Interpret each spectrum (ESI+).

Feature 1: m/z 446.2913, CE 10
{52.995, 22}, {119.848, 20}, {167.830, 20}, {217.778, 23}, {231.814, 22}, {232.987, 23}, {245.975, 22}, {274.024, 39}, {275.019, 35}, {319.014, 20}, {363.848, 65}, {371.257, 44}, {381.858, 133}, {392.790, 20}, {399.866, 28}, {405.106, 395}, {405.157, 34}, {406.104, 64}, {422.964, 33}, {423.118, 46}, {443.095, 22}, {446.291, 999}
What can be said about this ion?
Ion formula C26H40NO5+; adduct and structure open. A better scan would help confirm this.

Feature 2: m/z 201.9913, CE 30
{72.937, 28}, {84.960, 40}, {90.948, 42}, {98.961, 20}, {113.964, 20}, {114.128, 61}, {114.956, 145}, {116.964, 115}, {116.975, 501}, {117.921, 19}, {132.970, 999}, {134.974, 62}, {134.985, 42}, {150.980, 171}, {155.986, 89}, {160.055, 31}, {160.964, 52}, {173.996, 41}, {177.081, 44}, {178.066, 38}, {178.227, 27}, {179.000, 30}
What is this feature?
Likely inorganic or metal-containing ion. Estimated probability 0.80.

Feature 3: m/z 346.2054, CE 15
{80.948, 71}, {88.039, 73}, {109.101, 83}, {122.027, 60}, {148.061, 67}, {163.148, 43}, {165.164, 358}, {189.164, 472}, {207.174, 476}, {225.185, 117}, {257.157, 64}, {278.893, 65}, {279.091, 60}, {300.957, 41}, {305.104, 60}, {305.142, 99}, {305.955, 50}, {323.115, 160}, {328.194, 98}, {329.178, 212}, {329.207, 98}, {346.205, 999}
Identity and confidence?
Ion formula probably C17H32NO4S+. Estimated probability 0.56.
Peak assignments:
  88.039: C3H6NO2+
  109.101: C8H13+
  122.027: C3H8NO2S+
  148.061: C5H10NO4+
  163.148: C12H19+
  165.164: C12H21+
  189.164: C14H21+
  207.174: C14H23O+
  225.185: C14H25O2+
  257.157: C14H25O2S+ (C3H7NO2 lost)
  328.194: C17H30NO3S+ (H2O lost)
  329.178: C17H29O4S+ (NH3 lost)
  346.205: C17H32NO4S+ (precursor)

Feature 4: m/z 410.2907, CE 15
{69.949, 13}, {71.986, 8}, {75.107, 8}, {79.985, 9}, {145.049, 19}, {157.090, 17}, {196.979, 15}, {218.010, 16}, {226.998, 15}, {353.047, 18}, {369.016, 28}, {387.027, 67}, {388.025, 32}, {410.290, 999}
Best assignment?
Ion formula C23H40NO5+; adduct and structure open. A better scan would help confirm this.

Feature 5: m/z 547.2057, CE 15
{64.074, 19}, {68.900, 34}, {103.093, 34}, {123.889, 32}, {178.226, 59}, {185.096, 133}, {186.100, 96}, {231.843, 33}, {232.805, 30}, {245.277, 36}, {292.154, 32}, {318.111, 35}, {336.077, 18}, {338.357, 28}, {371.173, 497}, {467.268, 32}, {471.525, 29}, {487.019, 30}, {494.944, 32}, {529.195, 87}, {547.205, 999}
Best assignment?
Mass differences fit H2O to 529.195, C6H8O6 to 371.173. Ranked ion formulas (unconfirmed): C28H32N2NaO8+ (score 0.29, explains 41%).

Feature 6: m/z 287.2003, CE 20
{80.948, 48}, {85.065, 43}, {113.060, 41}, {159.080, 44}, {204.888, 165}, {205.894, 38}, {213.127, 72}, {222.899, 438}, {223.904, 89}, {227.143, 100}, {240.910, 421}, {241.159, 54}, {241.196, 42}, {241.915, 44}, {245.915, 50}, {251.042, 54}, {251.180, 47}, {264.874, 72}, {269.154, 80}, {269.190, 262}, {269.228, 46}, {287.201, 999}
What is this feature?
Mass differences fit H2O to 269.190, 2 H2O to 251.180, C2H6O to 241.159. Low-mass fragments fit 159.080 C11H11O+, 113.060 C6H9O2+, 85.065 C5H9O+.

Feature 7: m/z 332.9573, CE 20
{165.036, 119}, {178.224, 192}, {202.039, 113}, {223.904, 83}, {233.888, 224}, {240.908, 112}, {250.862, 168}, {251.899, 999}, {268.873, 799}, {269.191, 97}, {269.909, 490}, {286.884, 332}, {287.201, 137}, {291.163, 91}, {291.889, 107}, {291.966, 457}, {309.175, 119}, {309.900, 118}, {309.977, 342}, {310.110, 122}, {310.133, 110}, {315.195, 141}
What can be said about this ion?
Likely inorganic or metal-containing ion. Estimated probability 0.80.

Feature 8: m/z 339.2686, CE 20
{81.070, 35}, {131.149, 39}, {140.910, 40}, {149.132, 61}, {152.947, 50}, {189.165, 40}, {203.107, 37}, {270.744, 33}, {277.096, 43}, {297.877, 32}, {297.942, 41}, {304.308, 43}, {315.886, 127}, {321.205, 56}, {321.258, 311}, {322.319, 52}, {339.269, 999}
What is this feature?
Ion formula probably C24H35O+. A better scan would help confirm this.

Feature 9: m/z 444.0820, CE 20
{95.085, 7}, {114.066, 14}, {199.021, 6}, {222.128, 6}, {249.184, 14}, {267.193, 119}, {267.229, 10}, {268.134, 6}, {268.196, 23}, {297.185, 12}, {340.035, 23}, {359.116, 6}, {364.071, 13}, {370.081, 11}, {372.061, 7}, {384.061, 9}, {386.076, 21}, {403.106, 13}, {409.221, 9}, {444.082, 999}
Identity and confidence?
Ion formula C20H20ClNNaO7+; adduct and structure open. This ion alone may not settle the call.

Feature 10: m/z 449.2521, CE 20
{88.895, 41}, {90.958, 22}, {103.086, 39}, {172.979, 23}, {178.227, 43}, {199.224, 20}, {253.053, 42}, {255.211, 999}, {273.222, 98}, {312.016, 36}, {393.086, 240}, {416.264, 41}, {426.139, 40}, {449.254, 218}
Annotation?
Ion formula probably C25H37O7+. This ion alone may not settle the call. Estimated probability 0.68.
Peak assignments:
  255.211: C19H27+
  273.222: C19H29O+
  449.254: C25H37O7+ (precursor)

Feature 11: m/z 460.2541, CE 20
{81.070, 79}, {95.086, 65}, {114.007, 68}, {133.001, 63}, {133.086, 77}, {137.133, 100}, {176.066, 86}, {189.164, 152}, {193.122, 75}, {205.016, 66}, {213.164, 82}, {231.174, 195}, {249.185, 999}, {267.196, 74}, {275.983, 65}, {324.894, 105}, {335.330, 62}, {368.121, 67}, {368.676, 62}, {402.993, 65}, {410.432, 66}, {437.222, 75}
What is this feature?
Ion C22H38NO9+, likely [M+NH4]+ of C22H34O9; structure open. Estimated probability 0.83.
Peak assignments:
  81.070: C6H9+
  95.086: C7H11+
  133.086: C6H13O3+
  137.133: C10H17+
  189.164: C14H21+
  193.122: C12H17O2+
  213.164: C16H21+
  231.174: C16H23O+
  249.185: C16H25O2+
  267.196: C16H27O3+

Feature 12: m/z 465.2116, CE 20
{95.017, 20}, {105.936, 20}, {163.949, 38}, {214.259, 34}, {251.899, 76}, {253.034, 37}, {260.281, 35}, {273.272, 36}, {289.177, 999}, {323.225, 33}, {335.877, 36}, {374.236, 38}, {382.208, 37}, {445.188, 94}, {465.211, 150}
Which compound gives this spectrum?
Ion formula probably C22H34NaO9+. A better scan would help confirm this. Estimated probability 0.65.
Peak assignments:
  289.177: C16H26NaO3+
  465.211: C22H34NaO9+ (precursor)

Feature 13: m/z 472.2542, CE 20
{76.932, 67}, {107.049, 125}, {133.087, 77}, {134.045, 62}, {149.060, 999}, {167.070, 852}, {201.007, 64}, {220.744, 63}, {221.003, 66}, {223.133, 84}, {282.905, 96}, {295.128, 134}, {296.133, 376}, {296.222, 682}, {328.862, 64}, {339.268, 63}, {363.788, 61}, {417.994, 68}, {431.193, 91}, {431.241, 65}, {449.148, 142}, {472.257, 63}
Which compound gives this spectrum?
Mass differences fit C6H8O6 to 296.222. Low-mass fragments fit 107.049 C7H7O+.

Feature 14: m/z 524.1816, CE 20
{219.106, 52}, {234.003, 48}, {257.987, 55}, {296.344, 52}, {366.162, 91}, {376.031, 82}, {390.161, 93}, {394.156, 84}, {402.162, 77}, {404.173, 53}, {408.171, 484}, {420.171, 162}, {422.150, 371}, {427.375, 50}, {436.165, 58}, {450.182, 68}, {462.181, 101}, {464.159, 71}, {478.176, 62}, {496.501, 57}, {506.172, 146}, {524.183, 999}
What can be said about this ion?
Mass differences fit H2O to 506.172, CH2O2 to 478.176, C2H2O3 to 450.182.

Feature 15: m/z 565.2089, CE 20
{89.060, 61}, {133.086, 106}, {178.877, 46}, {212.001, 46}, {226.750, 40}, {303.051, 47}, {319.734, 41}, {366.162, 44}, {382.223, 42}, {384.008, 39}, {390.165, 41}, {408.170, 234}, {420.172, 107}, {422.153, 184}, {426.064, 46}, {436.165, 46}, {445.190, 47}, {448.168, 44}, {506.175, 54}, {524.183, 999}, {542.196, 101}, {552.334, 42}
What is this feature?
Low-mass fragments fit 133.086 C6H13O3+, 89.060 C4H9O2+.

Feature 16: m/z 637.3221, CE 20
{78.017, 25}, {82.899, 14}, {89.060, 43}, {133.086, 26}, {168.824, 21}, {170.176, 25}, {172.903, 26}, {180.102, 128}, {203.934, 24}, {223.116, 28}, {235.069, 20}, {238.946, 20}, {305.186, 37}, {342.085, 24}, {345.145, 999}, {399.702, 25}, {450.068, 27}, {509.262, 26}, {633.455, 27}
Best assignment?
Ion formula probably C31H50NaO12+. This ion alone may not settle the call.

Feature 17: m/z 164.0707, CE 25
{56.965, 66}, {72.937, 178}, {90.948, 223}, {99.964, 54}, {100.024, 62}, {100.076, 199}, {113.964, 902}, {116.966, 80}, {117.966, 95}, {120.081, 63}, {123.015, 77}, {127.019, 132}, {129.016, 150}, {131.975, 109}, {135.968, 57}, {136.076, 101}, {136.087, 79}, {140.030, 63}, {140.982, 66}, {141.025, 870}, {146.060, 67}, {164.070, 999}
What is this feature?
Ion formula probably C9H10NO2+. Much of the strong signal is not assigned to this ion.

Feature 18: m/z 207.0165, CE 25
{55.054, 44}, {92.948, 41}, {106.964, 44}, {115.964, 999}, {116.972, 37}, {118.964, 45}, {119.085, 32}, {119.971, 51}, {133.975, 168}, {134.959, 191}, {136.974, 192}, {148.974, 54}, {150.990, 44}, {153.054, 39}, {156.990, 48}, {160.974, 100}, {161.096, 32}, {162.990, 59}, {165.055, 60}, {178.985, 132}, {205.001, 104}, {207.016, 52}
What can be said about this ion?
Likely inorganic or metal-containing ion. Estimated probability 0.80.

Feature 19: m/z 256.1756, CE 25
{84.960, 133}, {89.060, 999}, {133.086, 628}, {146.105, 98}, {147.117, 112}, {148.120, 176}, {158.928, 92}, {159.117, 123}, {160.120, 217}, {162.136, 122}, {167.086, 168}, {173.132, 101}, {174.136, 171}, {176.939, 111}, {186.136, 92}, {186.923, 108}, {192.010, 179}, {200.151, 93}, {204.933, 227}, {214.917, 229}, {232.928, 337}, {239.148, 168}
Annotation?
Ion formula probably C10H26NO6+. The call may need more than this one scan.

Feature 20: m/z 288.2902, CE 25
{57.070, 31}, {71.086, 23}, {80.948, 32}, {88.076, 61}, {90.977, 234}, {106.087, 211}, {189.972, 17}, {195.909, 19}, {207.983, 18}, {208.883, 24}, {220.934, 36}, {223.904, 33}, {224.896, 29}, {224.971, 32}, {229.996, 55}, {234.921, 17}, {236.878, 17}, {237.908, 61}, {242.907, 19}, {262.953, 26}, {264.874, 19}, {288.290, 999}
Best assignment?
Ion formula probably C17H38NO2+.

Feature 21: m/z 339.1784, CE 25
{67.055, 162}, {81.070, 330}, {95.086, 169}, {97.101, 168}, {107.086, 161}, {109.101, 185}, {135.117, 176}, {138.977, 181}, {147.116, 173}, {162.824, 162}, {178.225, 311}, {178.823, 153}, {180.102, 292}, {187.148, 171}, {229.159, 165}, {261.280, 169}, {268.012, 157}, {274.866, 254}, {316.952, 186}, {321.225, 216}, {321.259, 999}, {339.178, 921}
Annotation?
Ion formula probably C16H28NaO6+. The call may need more than this one scan.

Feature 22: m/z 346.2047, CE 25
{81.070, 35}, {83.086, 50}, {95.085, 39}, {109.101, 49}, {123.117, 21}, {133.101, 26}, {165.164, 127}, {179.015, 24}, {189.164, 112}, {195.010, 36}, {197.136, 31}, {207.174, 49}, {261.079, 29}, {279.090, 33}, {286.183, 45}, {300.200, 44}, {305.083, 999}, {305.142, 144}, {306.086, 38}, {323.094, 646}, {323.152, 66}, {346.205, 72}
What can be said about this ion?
Low-mass fragments fit 165.164 C12H21+, 83.086 C6H11+.

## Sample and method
Organism listed for the study: Homo sapiens
Title: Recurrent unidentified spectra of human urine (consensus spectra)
